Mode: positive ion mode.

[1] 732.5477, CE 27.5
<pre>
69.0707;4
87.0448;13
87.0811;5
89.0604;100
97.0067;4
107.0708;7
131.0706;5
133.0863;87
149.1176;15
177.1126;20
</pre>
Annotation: Tentatively CCCCCCCCCCCCOCCOCCOCCOCCOCCOCCOCCOCCOCCOCCOCCOCCO or a related isomer (C36H74O13, [M+NH4]+). Class: Organooxygen compounds. Confidence 0.50. RT 2.0 min.
Candidates for C36H74O13 [M+NH4]+, with the chance of each: 0.50 CCCCCCCCCCCCOCCOCCOCCOCCOCCOCCOCCOCCOCCOCCOCCOCCO; 0.50 other

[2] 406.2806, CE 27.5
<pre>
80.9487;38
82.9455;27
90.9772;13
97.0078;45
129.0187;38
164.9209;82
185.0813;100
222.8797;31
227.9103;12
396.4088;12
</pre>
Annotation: Composition C20H40NO7+; not identified further. This scan alone may not settle the call. Much of the strong signal is not assigned to this ion. RT 1.9 min.

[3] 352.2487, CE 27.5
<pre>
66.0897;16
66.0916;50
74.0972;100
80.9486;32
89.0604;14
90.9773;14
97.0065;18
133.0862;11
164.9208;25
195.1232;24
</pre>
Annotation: Composition C20H34NO4+; not identified further. This scan alone may not settle the call. Much of the strong signal is not assigned to this ion. RT 1.9 min.

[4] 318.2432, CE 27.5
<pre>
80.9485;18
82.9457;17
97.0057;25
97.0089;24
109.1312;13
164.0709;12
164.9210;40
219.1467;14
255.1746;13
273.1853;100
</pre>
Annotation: Neutral losses: C2H7N to 273.1853. Best ion formula, uncertain: C20H32NO2+. This scan alone may not settle the call. Much of the strong signal is not assigned to this ion. RT 1.9 min.

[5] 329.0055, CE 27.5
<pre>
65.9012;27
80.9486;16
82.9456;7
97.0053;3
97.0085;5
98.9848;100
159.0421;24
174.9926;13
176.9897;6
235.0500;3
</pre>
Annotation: Composition C9H19Cl3O4P+; not identified further. The selected precursor is its M+2 isotope peak. RT 1.9 min.

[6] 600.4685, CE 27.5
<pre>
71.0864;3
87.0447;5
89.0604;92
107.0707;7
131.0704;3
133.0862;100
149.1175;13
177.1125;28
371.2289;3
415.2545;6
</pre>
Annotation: Likely Polidocanol, CCCCCCCCCCCCOCCOCCOCCOCCOCCOCCOCCOCCOCCO or a close isomer (C30H62O10, [M+NH4]+). Class: Organooxygen compounds. Confidence 0.86. RT 2.1 min.
Candidates for C30H62O10 [M+NH4]+, with the chance of each: 0.86 Polidocanol, CCCCCCCCCCCCOCCOCCOCCOCCOCCOCCOCCOCCOCCO; 0.14 other

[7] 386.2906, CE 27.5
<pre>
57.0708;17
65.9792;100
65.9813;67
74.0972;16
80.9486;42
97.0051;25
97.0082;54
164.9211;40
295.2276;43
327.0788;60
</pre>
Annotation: Neutral losses: C3H9NO2 to 295.2276. Formula: undetermined. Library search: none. RT 2.0 min.

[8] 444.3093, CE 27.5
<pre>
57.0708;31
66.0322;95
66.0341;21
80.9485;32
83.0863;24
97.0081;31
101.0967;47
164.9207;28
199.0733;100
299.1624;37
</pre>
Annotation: Best ion formula, uncertain: C20H47NO7P+. This scan alone may not settle the call. Confidence 0.86. RT 1.9 min.

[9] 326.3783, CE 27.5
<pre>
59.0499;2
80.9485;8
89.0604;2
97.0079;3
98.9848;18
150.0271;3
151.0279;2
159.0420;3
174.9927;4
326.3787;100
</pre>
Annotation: Best ion formula, uncertain: C22H48N+. This spectrum alone may not be enough to confirm it. The spectrum may be mixed. RT 1.9 min.

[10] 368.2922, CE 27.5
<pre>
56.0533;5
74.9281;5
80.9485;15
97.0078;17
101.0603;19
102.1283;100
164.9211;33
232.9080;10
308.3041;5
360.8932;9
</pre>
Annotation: By mass alone: 102.1283 C6H16N+, 101.0603 C5H9O2+. Formula: undetermined. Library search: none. RT 1.8 min.

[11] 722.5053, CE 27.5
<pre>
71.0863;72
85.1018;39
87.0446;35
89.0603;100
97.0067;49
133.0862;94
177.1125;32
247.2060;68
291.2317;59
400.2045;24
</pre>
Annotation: Tentatively CCCCCCCCCc1ccc(OCCOCCOCCOCCOCCOCCOCCOCCOCCOCCOCCO)cc1 or a related isomer (C37H68O12, [M+NH4]+). Class: Phenol ethers. Confidence 0.52. RT 2.1 min.
Candidates for C37H68O12 [M+NH4]+, with the chance of each: 0.37 CCCCCCCCCc1ccc(OCCOCCOCCOCCOCCOCCOCCOCCOCCOCCOCCO)cc1; 0.11 CCCCCCC(C)(C)c1ccc(OCCOCCOCCOCCOCCOCCOCCOCCOCCOCCOCCO)cc1; 0.06 CCC(C)CCC(CC)c1ccc(OCCOCCOCCOCCOCCOCCOCCOCCOCCOCCOCCO)cc1; 0.46 other

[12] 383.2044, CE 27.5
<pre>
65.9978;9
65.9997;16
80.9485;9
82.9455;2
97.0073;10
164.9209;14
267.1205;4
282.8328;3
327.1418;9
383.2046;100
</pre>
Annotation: Neutral losses: C4H8 to 327.1418. Composition C18H32NaO7+; not identified further. This scan alone may not settle the call. RT 1.8 min.

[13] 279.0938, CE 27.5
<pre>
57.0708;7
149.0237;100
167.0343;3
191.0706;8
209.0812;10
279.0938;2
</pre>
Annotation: Best ion formula, uncertain: C18H16OP+. Much of the strong signal is not assigned to this ion. The spectrum may be mixed. RT 1.9 min.

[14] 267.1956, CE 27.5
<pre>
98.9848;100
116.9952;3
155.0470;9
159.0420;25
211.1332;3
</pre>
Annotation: Best ion formula, uncertain: C16H27O3+. This scan alone may not settle the call. Much of the strong signal is not assigned to this ion. The spectrum may be mixed. RT 1.9 min.

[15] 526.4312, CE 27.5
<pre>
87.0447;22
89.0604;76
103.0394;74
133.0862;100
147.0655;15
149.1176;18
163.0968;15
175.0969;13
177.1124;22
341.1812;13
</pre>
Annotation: Tentatively CCCCCCCCCCCCCOCCOCCOCCOCCOCCOCCOCCO or a related isomer (C27H56O8, [M+NH4]+). Class: Organooxygen compounds. Confidence 0.52. The spectrum may be mixed. RT 2.1 min.
Candidates for C27H56O8 [M+NH4]+, with the chance of each: 0.52 CCCCCCCCCCCCCOCCOCCOCCOCCOCCOCCOCCO; 0.48 other

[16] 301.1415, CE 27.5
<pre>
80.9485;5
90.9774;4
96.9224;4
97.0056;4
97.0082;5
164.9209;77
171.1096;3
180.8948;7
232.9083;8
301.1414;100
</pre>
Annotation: Composition C16H22NaO4+; not identified further. Another ion of the same compound would help confirm this. RT 1.9 min.

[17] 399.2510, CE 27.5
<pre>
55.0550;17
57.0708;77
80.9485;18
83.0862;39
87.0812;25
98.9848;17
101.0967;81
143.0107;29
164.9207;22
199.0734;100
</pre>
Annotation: [M+H]+ of C18H39O7P, probably Tri(butoxyethyl)phosphate, CCCCOCCOP(=O)(OCCOCCCC)OCCOCCCC. Class: Organic phosphoric acids and derivatives. Confidence 0.82. RT 1.9 min.
Candidates for C18H39O7P [M+H]+, with the chance of each: 0.82 Tri(butoxyethyl)phosphate, CCCCOCCOP(=O)(OCCOCCCC)OCCOCCCC; 0.18 other

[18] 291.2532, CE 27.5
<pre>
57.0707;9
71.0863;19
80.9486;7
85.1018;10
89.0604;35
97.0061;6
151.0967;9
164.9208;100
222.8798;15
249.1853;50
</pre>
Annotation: Best ion formula, uncertain: C16H35O4+. Another ion of the same compound would help confirm this. Much of the strong signal is not assigned to this ion. The spectrum may be mixed. RT 2.1 min.

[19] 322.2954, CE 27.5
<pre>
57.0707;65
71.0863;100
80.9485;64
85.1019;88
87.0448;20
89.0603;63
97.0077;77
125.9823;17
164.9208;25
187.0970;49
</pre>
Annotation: Best ion formula, uncertain: C17H40NO4+. Another ion of the same compound would help confirm this. The spectrum may be mixed. RT 2.1 min.

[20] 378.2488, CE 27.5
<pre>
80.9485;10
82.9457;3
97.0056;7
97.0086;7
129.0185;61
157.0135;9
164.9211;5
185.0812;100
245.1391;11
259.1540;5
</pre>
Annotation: [M+NH4]+ of C18H32O7, probably Tributyl citrate, CCCCOC(=O)CC(O)(CC(=O)OCCCC)C(=O)OCCCC. Class: Carboxylic acids and derivatives. Confidence 0.71. RT 1.8 min.
Candidates for C18H32O7 [M+NH4]+, with the chance of each: 0.71 Tributyl citrate, CCCCOC(=O)CC(O)(CC(=O)OCCCC)C(=O)OCCCC; 0.05 tris(2-methylpropyl) 2-hydroxypropane-1,2,3-tricarboxylate, CC(C)COC(=O)CC(O)(CC(=O)OCC(C)C)C(=O)OCC(C)C; 0.03 dibutyl 2-(1-butylperoxyethenyl)-2-hydroxybutanedioate, C=C(OOCCCC)C(O)(CC(=O)OCCCC)C(=O)OCCCC; 0.21 other

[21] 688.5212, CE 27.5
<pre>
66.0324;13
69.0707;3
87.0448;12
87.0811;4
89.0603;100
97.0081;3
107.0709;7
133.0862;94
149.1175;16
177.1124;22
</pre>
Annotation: C34H74NO12+; most likely C34H70O12 as [M+NH4]+. No structure assigned. Class: Organooxygen compounds. Confidence 0.85. RT 2.1 min.
Candidates for C34H70O12 [M+NH4]+, with the chance of each: 0.36 CCCCCCCCCCCCOCCOCCOCCOCCOCCOCCOCCOCCOCCOCCOCCO; 0.04 CCCCCCCCCCC(C)OCCOCCOCCOCCOCCOCCOCCOCCOCCOCCOCCO (in silico); 0.60 other

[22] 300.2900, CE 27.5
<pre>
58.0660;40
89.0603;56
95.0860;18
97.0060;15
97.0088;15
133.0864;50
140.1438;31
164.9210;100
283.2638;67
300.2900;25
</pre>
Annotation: Neutral losses: NH3 to 283.2638. Best ion formula, uncertain: C18H38NO2+. The spectrum may be mixed. RT 2.0 min.

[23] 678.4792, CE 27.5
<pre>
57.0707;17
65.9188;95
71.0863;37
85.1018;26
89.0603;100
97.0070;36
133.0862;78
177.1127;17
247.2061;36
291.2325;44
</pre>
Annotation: Tentatively CC(C)CCCCCCc1ccc(OCCOCCOCCOCCOCCOCCOCCOCCOCCOCCO)cc1 or a related isomer (C35H64O11, [M+NH4]+). Class: Phenol ethers. Confidence 0.52. RT 2.1 min.
Candidates for C35H64O11 [M+NH4]+, with the chance of each: 0.29 CCCCCCCCCc1ccc(OCCOCCOCCOCCOCCOCCOCCOCCOCCOCCO)cc1; 0.14 CCCCCCC(C)(C)c1ccc(OCCOCCOCCOCCOCCOCCOCCOCCOCCOCCO)cc1; 0.06 CC(C)C(C)CC(C)(C)c1ccc(OCCOCCOCCOCCOCCOCCOCCOCCOCCOCCO)cc1; 0.03 CC(C)CCCCCCc1ccc(OCCOCCOCCOCCOCCOCCOCCOCCOCCOCCO)cc1; 0.48 other

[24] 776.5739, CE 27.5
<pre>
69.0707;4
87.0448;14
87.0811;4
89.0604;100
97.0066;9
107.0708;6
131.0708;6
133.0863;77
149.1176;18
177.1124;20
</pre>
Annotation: Best ion formula, uncertain: C38H82NO14+. Class: Organooxygen compounds. Confidence 0.50. RT 2.0 min.
Candidates for C38H78O14 [M+NH4]+, with the chance of each: 0.42 CCCCCCCCCCCCOCCOCCOCCOCCOCCOCCOCCOCCOCCOCCOCCOCCOCCO; 0.58 other

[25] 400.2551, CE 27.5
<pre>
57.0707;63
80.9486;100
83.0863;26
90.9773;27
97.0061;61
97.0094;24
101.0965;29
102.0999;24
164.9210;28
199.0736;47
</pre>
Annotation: Composition C18H40O7P+; not identified further. The selected precursor is its M+1 isotope peak. RT 1.9 min.

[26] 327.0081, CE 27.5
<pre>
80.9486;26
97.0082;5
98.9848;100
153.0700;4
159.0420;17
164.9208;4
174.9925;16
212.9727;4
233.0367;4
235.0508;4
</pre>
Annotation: Best ion formula, uncertain: C9H19Cl3O4P+. The spectrum may be mixed. RT 2.1 min.

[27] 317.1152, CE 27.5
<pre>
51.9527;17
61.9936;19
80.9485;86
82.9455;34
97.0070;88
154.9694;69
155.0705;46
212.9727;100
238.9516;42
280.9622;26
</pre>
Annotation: Composition C16H22KO4+; not identified further. Another ion of the same compound would help confirm this. Much of the strong signal is not assigned to this ion. RT 1.8 min.

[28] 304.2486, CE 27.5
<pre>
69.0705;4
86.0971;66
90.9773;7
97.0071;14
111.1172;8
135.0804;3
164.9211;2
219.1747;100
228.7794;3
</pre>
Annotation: Best ion formula, uncertain: C16H34NO4+. This scan alone may not settle the call. Confidence 0.85. The spectrum may be mixed. RT 1.9 min.

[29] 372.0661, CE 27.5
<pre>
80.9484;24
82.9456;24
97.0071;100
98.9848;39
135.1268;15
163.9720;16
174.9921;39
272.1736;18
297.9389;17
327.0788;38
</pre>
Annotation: Likely inorganic or metal-containing ion. This scan alone may not settle the call. Confidence 0.78. The spectrum may be mixed. RT 2.1 min.

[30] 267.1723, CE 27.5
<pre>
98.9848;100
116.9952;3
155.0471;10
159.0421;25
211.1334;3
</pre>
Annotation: Likely Tributyl phosphate, CCCCOP(=O)(OCCCC)OCCCC or a close isomer (C12H27O4P, [M+H]+). Class: Organic phosphoric acids and derivatives. Confidence 0.77. RT 1.9 min.
Candidates for C12H27O4P [M+H]+, with the chance of each: 0.41 Tributyl phosphate, CCCCOP(=O)(OCCCC)OCCCC; 0.04 Triisobutyl phosphate, CC(C)COP(=O)(OCC(C)C)OCC(C)C; 0.55 other

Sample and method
Mass spectrometer: Thermo Q Exactive Orbitrap
Run type: blank
Method: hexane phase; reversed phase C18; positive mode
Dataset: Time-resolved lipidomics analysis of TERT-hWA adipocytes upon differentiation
